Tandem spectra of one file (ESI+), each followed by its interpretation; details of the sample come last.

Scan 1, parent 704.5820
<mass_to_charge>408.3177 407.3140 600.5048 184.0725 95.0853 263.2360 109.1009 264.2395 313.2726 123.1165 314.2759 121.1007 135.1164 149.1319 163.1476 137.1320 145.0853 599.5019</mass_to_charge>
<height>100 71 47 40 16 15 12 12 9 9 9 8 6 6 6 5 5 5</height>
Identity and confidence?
Fragments with one fitting formula: 163.1476 C12H19+, 149.1319 C11H17+, 137.1320 C10H17+, 135.1164 C10H15+, 123.1165 C9H15+, 121.1007 C9H13+, 109.1009 C8H13+, 95.0853 C7H11+. Eluted at 59.6 min.

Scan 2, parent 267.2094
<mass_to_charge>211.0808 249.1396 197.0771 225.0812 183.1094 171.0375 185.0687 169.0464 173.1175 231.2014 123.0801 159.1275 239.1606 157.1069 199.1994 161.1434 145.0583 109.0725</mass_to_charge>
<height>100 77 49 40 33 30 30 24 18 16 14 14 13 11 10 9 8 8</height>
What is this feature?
The ion is C20H27+. This scan alone may not settle the call. Some main peaks are unassigned, so the spectrum may be mixed. Eluted at 59.6 min.

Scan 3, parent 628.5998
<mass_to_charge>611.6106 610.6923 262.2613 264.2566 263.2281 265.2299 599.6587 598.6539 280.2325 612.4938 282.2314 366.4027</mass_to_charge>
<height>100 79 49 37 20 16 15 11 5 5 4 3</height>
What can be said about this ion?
The ion is C42H78NO2+. This scan alone may not settle the call. Some main peaks are unassigned, so the spectrum may be mixed. Eluted at 59.8 min.

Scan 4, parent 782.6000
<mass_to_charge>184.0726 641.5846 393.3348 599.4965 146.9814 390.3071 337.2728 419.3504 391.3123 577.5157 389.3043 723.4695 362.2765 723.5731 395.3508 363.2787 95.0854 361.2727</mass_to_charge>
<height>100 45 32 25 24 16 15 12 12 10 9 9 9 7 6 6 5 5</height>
<ann>"C5H15NO4P+" "C43H77O3+" "C25H45O3+" "" "" "" "C21H37O3+" "C27H47O3+" "" "C37H69O4+" "C25H41O3+" "" "" "" "C25H47O3+" "" "C7H11+" "C23H37O3+"</ann>
Best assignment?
Best ion formula, uncertain: C45H85NO7P+. This scan alone may not settle the call. (p = 0.70). Eluted at 59.8 min.

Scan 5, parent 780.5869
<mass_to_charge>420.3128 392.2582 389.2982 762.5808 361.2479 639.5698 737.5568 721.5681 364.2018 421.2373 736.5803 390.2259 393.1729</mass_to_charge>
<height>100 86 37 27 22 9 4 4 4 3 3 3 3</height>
<ann>"" "C26H34NO2+" "" "C45H81NO6P+ (loss of H2O)" "C19H38O4P+" "C43H75O3+" "" "" "" "" "" "" ""</ann>
Best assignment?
C45H83NO7P+; most likely C45H82NO7P as [M+H]+. No structure assigned. Likely class: Glycerophospholipids. (p = 0.75). Eluted at 59.9 min.

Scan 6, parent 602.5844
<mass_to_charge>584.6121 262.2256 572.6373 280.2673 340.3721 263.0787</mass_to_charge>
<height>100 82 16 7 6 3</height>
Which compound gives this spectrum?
The ion is C40H76NO2+. This scan alone may not settle the call. Some main peaks are unassigned, so the spectrum may be mixed. Eluted at 59.9 min.

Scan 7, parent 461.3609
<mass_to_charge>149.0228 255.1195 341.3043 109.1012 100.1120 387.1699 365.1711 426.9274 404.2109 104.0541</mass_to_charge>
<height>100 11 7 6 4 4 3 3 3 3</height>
<ann>"C8H5O3+" "" "C21H41O3+" "C8H13+" "" "" "" "" "" ""</ann>
What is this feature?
C29H49O4+; most likely C29H48O4 as [M+H]+. No structure assigned. Likely class: Benzene and substituted derivatives. (p = 0.90). Eluted at 60.1 min.
Possible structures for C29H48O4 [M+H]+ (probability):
- 1-O-decyl 2-O-undecyl benzene-1,2-dicarboxylate, CCCCCCCCCCCOC(=O)c1ccccc1C(=O)OCCCCCCCCCC: 0.16
- 2-henicosoxycarbonylbenzoic acid, CCCCCCCCCCCCCCCCCCCCCOC(=O)c1ccccc1C(=O)O: 0.10
- 2-O-heptan-2-yl 1-O-tetradecyl benzene-1,2-dicarboxylate, CCCCCCCCCCCCCCOC(=O)c1ccccc1C(=O)OC(C)CCCCC: 0.03
- not listed: 0.71

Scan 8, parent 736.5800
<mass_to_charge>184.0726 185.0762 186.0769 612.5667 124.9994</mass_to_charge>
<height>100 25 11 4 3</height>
<ann>"C5H15NO4P+" "" "" "" ""</ann>
Best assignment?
A weak lead: PC O-32:0;O, C40H82NO8P, [M+H]+. (p = 0.83). Eluted at 60.1 min.

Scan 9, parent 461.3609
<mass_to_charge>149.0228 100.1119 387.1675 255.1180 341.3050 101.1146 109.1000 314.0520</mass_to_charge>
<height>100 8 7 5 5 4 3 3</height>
<ann>"C8H5O3+" "" "" "" "C21H41O3+" "" "" ""</ann>
Best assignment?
C29H49O4+; most likely C29H48O4 as [M+H]+. No structure assigned. Likely class: Benzene and substituted derivatives. (p = 0.91). Eluted at 61.2 min.
Possible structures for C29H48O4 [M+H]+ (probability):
- 1-O-decyl 2-O-undecyl benzene-1,2-dicarboxylate, CCCCCCCCCCCOC(=O)c1ccccc1C(=O)OCCCCCCCCCC: 0.16
- 2-henicosoxycarbonylbenzoic acid, CCCCCCCCCCCCCCCCCCCCCOC(=O)c1ccccc1C(=O)O: 0.10
- 2-O-heptan-2-yl 1-O-tetradecyl benzene-1,2-dicarboxylate, CCCCCCCCCCCCCCOC(=O)c1ccccc1C(=O)OC(C)CCCCC: 0.03
- not listed: 0.71

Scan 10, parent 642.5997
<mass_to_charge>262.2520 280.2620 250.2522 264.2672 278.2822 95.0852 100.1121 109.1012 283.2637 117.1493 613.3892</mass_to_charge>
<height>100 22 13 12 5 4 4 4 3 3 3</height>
<ann>"C18H32N+" "C18H34NO+" "C17H32N+" "C18H34N+" "C19H36N+" "C7H11+" "" "" "" "" ""</ann>
Identity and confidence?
Best ion formula, uncertain: C39H80NO5+. This scan alone may not settle the call. (p = 0.83). Eluted at 61.3 min.

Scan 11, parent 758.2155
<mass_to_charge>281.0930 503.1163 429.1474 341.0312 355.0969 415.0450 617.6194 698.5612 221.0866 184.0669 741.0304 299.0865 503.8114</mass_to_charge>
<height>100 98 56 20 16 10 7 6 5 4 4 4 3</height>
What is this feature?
Reads as siloxane background ion. This scan alone may not settle the call. (p = 0.93). Eluted at 61.5 min.

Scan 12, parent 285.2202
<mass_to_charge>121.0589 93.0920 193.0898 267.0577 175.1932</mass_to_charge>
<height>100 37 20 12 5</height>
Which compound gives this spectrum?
The ion is C20H29O+. This scan alone may not settle the call. Some main peaks are unassigned, so the spectrum may be mixed. Eluted at 61.9 min.

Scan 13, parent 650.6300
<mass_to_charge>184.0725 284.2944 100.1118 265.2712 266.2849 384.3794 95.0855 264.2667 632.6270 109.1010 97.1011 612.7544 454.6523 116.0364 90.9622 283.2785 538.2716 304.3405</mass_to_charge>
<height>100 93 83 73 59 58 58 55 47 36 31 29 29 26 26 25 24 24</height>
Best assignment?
Fragments with one fitting formula: 109.1010 C8H13+, 100.1118 C6H14N+, 97.1011 C7H13+, 95.0855 C7H11+. Eluted at 62.0 min.

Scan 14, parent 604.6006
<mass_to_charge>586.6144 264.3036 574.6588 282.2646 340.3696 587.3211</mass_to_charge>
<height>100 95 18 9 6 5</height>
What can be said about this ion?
The ion is C40H78NO2+. This scan alone may not settle the call. Some main peaks are unassigned, so the spectrum may be mixed. Eluted at 62.0 min.

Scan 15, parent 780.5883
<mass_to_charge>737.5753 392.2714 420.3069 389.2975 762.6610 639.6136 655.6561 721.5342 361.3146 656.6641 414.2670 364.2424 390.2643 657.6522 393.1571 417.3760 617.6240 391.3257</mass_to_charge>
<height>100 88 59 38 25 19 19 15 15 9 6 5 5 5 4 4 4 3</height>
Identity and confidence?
Best ion formula, uncertain: C45H83NO7P+. Eluted at 62.1 min.

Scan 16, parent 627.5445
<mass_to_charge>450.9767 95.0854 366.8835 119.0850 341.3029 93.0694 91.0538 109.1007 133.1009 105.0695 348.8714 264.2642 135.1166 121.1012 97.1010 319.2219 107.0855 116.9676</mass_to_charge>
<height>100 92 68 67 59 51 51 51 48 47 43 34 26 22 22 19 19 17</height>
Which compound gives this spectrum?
Fragments with one fitting formula: 135.1166 C10H15+, 133.1009 C10H13+, 121.1012 C9H13+, 119.0850 C9H11+, 109.1007 C8H13+, 107.0855 C8H11+, 105.0695 C8H9+, 97.1010 C7H13+, 95.0854 C7H11+, 93.0694 C7H9+, 91.0538 C7H7+. Possible markers: 91.0538 (benzyl or tropylium). Eluted at 62.1 min.

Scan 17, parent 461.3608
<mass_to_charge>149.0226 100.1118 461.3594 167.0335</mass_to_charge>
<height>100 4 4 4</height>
<ann>"C8H5O3+" "" "C29H49O4+ (precursor)" "C8H7O4+"</ann>
Which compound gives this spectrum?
C29H49O4+; most likely C29H48O4 as [M+H]+. No structure assigned. Likely class: Benzene and substituted derivatives. (p = 0.89). Eluted at 62.4 min.
Possible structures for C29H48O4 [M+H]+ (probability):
- 1-O-decyl 2-O-undecyl benzene-1,2-dicarboxylate, CCCCCCCCCCCOC(=O)c1ccccc1C(=O)OCCCCCCCCCC: 0.16
- 2-henicosoxycarbonylbenzoic acid, CCCCCCCCCCCCCCCCCCCCCOC(=O)c1ccccc1C(=O)O: 0.10
- 2-O-heptan-2-yl 1-O-tetradecyl benzene-1,2-dicarboxylate, CCCCCCCCCCCCCCOC(=O)c1ccccc1C(=O)OC(C)CCCCC: 0.03
- not listed: 0.71

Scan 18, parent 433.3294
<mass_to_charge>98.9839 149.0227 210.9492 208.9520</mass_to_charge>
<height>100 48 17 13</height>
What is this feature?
Best ion formula, uncertain: C27H45O4+. Some main peaks are unassigned, so the spectrum may be mixed. Eluted at 62.5 min.

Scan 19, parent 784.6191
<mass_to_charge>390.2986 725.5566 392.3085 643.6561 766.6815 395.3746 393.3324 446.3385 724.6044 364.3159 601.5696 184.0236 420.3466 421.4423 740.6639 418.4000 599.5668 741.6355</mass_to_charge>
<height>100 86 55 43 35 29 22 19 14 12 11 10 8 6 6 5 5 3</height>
<ann>"C24H40NO3+" "" "" "" "" "" "" "C24H49NO4P+" "" "" "" "" "C26H46NO3+" "" "" "" "" ""</ann>
Annotation?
A weak lead: PE 40:1, C45H88NO8P, [M+H-H2O]+. (p = 0.60). Eluted at 62.6 min.

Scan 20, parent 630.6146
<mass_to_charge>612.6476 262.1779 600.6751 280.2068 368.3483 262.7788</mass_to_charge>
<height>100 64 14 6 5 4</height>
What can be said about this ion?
The ion is C42H80NO2+. This scan alone may not settle the call. Some main peaks are unassigned, so the spectrum may be mixed. Eluted at 62.9 min.

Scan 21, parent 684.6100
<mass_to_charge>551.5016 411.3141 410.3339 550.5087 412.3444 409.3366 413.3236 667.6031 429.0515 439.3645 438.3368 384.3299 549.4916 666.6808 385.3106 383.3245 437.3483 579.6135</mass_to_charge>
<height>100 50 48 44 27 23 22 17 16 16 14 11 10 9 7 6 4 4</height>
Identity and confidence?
Best ion formula, uncertain: C41H82NO6+. Eluted at 63.0 min.

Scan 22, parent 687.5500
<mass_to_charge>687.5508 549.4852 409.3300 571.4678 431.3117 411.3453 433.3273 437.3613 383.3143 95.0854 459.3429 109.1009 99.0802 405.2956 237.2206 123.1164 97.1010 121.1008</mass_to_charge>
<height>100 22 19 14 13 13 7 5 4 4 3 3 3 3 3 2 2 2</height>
<ann>"C41H76NaO6+ (precursor)" "" "C25H45O4+" "C35H64NaO4+" "C25H44NaO4+" "" "C25H46NaO4+" "C27H49O4+" "C23H43O4+" "C7H11+" "C27H48NaO4+" "C8H13+" "C6H11O+" "C23H42NaO4+" "C16H29O+" "C9H15+" "C7H13+" "C9H13+"</ann>
What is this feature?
C41H76NaO6+; most likely C41H76O6 as [M+Na]+. No structure assigned. Likely class: Glycerolipids. (p = 0.96). Eluted at 63.1 min.

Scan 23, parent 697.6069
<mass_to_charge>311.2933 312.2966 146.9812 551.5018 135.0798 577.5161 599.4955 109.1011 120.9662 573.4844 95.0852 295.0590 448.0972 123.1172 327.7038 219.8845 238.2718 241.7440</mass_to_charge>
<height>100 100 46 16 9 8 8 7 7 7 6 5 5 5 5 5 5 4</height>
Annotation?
Best ion formula, uncertain: C41H81N2O6+. Another ion of the same compound would help confirm this. Eluted at 63.1 min.

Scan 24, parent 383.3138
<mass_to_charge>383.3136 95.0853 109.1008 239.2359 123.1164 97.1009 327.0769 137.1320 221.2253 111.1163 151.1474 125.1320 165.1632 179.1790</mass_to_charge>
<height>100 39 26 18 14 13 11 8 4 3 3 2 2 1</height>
<ann>"C23H43O4+ (precursor)" "C7H11+" "C8H13+" "C16H31O+" "C9H15+" "C7H13+" "" "C10H17+" "C16H29+" "C8H15+" "C11H19+" "C9H17+" "C12H21+" ""</ann>
Best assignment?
Best ion formula, uncertain: C23H43O4+. Eluted at 63.3 min.

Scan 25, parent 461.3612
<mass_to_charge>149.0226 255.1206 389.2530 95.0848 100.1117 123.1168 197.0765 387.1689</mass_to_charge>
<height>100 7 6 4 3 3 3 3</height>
<ann>"C8H5O3+" "" "" "" "" "" "" ""</ann>
Best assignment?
C29H49O4+; most likely C29H48O4 as [M+H]+. No structure assigned. Likely class: Benzene and substituted derivatives. (p = 0.90). Eluted at 63.5 min.
Possible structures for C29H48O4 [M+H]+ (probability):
- 1-O-decyl 2-O-undecyl benzene-1,2-dicarboxylate, CCCCCCCCCCCOC(=O)c1ccccc1C(=O)OCCCCCCCCCC: 0.16
- 2-henicosoxycarbonylbenzoic acid, CCCCCCCCCCCCCCCCCCCCCOC(=O)c1ccccc1C(=O)O: 0.10
- 2-O-heptan-2-yl 1-O-tetradecyl benzene-1,2-dicarboxylate, CCCCCCCCCCCCCCOC(=O)c1ccccc1C(=O)OC(C)CCCCC: 0.03
- not listed: 0.71

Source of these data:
Species: Mus musculus
Acquired on: LTQ Orbitrap Velos
Study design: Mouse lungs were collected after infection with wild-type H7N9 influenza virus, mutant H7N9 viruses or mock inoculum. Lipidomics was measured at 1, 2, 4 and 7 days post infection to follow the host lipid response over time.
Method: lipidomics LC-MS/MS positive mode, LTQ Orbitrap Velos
Time: 1 days
Material: lung
Study: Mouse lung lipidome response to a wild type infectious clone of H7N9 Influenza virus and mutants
Tags: omics, lipidomics, H7N9
